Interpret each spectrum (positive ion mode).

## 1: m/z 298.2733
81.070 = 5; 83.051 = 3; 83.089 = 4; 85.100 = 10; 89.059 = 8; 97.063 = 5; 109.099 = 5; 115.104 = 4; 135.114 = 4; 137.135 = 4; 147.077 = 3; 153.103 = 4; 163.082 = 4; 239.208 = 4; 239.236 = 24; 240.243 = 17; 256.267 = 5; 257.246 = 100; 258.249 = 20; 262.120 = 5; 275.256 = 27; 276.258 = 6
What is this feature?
Ion formula C18H36NO2+; adduct and structure open. This scan alone may not settle the call. Confidence 0.96. It comes off at 7.7 min.

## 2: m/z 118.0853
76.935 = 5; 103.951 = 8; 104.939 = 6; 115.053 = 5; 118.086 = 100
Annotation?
Best ion formula, uncertain: C5H12NO2+. This scan alone may not settle the call. It comes off at 6.9 min.

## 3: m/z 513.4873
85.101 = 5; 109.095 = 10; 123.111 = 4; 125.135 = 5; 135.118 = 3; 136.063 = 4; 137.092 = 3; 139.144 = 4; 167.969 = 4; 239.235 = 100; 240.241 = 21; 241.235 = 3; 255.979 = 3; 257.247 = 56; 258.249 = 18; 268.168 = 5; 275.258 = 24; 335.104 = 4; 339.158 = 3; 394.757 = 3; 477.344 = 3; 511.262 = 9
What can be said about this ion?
Ion formula C32H65O4+; adduct and structure open. This scan alone may not settle the call. Confidence 0.95. It comes off at 7.7 min.

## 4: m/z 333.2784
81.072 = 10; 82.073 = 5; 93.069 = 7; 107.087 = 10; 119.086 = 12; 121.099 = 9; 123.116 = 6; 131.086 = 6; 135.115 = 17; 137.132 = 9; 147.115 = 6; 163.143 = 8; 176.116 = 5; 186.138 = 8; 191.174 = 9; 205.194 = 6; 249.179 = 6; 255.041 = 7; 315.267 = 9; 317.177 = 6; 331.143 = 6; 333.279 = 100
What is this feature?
Losses from the precursor: H2O to 315.267. Assigned ions: 315.267 C22H35O+, 137.132 C10H17+. Ion formula C22H37O2+; adduct and structure open. It comes off at 7.9 min.

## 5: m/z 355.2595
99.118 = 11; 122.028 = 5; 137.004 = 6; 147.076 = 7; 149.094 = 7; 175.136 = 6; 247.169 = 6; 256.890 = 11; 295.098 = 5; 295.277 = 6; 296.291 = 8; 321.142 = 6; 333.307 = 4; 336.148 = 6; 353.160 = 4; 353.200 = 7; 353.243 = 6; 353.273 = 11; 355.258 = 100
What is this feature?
Best ion formula, uncertain: C22H36NaO2+. Another ion of the same compound would help confirm this. It comes off at 8.0 min.

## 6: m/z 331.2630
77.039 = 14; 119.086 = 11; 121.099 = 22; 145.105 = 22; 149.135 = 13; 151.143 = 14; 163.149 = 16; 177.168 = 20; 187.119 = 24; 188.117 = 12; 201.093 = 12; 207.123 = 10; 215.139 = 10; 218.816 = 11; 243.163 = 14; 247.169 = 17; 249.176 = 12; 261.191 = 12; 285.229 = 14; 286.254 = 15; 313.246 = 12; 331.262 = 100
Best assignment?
Peaks explained: 247.169 C16H23O2+, 77.039 C6H5+. Best ion formula, uncertain: C22H35O2+. Some main peaks are unassigned, so the spectrum may be mixed. It comes off at 7.6 min.

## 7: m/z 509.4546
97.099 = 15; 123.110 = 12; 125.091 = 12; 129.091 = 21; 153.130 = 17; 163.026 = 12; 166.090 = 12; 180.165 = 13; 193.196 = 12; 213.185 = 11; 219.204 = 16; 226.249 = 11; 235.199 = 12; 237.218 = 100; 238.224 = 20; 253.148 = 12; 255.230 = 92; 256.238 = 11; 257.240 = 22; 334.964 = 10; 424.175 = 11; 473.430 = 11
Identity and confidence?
Best ion formula, uncertain: C32H61O4+. Some main peaks are unassigned, so the spectrum may be mixed. It comes off at 6.7 min.

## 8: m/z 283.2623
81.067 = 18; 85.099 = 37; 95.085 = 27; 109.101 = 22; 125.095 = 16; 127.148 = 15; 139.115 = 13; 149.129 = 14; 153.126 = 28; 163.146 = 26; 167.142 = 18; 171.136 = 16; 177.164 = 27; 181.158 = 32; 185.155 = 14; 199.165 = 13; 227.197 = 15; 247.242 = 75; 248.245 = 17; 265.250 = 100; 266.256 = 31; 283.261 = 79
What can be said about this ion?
Losses from the precursor: 2 H2O to 247.242. Ion formula C18H35O2+; adduct and structure open. This scan alone may not settle the call. Confidence 0.98. It comes off at 8.0 min.

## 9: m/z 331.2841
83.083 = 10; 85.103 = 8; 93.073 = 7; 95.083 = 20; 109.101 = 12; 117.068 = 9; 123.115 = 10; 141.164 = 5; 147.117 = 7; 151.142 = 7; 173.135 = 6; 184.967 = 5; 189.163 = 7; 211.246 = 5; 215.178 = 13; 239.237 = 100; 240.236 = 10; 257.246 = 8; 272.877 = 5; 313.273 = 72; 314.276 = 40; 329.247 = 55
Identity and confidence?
Losses from the precursor: H2O to 313.273. Ion C19H39O4+, likely [M+H]+ of C19H38O4; structure open. This scan alone may not settle the call. Confidence 0.87. It comes off at 6.8 min.

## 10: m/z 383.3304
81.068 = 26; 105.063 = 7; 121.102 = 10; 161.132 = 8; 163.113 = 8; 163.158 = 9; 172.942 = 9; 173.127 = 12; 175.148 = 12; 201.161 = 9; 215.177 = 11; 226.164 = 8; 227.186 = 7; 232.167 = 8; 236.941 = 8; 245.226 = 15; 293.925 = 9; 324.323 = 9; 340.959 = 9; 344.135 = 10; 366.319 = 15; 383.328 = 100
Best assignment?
Best ion formula, uncertain: C27H43O+. This scan alone may not settle the call. It comes off at 7.5 min.

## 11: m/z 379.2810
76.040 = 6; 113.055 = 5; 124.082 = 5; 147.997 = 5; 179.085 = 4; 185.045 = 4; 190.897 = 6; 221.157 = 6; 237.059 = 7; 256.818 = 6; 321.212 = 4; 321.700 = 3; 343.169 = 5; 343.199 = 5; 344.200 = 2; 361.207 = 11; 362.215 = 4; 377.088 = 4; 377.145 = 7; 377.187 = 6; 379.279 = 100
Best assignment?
Ion formula C21H40NaO4+; adduct and structure open. Another ion of the same compound would help confirm this. It comes off at 7.0 min.

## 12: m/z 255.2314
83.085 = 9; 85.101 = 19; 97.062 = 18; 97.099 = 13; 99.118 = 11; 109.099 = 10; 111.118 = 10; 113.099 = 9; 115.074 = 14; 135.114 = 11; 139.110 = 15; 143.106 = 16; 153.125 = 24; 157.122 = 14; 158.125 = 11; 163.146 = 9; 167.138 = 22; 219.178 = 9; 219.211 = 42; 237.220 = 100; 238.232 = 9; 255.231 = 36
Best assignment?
Losses from the precursor: H2O to 237.220, 2 H2O to 219.211. Main product ions: 237.220 C16H29O+, 143.106 C8H15O2+, 85.101 C6H13+. Ion formula C16H31O2+; adduct and structure open. It comes off at 6.7 min.

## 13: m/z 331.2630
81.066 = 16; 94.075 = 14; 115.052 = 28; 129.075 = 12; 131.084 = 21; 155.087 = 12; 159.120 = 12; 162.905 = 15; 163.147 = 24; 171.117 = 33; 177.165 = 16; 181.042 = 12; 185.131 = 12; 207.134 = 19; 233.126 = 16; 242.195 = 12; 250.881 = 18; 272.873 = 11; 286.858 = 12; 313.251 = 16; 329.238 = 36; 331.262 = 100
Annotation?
Losses from the precursor: H2O to 313.251. Best ion formula, uncertain: C22H35O2+. It comes off at 7.5 min.

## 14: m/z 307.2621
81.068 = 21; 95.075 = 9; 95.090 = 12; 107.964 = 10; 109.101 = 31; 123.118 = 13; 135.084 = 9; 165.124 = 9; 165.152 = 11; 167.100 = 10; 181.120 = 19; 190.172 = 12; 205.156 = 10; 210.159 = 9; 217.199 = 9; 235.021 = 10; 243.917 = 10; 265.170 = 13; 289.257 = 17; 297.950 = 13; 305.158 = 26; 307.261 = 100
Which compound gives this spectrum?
Fragment formulas: 181.120 C11H17O2+, 109.101 C8H13+. Ion formula C20H35O2+; adduct and structure open. It comes off at 7.5 min.

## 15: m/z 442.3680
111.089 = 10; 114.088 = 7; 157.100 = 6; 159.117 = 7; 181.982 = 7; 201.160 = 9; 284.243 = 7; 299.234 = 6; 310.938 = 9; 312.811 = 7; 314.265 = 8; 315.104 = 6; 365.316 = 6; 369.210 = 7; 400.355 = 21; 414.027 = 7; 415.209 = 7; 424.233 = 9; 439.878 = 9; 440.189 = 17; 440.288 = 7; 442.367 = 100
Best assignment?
Best ion formula, uncertain: C29H48NO2+. This scan alone may not settle the call. It comes off at 7.5 min.

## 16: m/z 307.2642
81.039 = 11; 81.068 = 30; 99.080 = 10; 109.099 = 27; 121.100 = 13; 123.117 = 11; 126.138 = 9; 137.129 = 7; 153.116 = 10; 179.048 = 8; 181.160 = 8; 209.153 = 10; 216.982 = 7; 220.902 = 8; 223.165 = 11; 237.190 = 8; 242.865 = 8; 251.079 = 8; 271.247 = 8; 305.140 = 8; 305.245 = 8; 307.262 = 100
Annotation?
Ion formula C20H35O2+; adduct and structure open. This scan alone may not settle the call. It comes off at 7.5 min.

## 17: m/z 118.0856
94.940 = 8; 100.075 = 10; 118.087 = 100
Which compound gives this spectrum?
Losses from the precursor: H2O to 100.075. Best ion formula, uncertain: C5H12NO2+. This scan alone may not settle the call. Confidence 0.84. It comes off at 7.0 min.

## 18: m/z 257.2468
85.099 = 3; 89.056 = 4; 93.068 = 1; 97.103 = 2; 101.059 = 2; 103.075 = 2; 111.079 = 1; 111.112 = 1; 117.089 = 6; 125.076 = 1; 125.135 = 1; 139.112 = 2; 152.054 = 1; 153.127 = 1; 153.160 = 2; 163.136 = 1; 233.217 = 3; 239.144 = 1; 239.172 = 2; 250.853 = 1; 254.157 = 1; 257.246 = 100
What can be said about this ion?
Ion formula C16H33O2+; adduct and structure open. It comes off at 7.7 min.

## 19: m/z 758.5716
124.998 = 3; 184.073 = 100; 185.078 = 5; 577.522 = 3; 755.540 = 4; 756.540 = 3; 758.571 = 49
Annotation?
Probably PC 34:2, C42H80NO8P, as [M+H]+. This scan alone may not settle the call. Confidence 0.90. It comes off at 7.9 min.

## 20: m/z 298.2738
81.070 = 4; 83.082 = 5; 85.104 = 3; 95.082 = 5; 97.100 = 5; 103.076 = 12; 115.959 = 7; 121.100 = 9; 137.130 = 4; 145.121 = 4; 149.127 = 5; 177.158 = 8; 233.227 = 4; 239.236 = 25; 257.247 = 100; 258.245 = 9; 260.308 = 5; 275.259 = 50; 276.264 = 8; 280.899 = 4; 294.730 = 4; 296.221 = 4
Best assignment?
Ion formula C18H36NO2+; adduct and structure open. This scan alone may not settle the call. Confidence 0.90. It comes off at 7.7 min.

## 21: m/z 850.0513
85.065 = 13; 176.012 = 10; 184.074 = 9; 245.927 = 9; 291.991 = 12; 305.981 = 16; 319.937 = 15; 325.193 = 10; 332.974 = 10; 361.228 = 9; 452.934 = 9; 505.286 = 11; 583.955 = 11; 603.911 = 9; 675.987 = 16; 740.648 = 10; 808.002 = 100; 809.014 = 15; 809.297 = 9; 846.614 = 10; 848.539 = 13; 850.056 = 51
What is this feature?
Losses from the precursor: C3H6 to 808.002. Small ions: 85.065 C5H9O+. Formula: undetermined. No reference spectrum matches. It comes off at 7.4 min.

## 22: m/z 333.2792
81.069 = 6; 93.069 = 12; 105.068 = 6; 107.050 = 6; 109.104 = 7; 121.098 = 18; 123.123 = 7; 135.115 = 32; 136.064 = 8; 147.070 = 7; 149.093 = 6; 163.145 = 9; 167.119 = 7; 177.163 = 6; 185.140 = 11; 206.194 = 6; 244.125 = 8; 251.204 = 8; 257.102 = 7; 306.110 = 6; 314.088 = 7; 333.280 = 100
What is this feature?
Small ions: 93.069 C7H9+, 81.069 C6H9+. Formula: undetermined. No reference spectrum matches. It comes off at 8.0 min.

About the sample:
Organism or sample type: Mus musculus
Instrument: maXis
Sample metadata: health: autism spectrum disorder model
Title: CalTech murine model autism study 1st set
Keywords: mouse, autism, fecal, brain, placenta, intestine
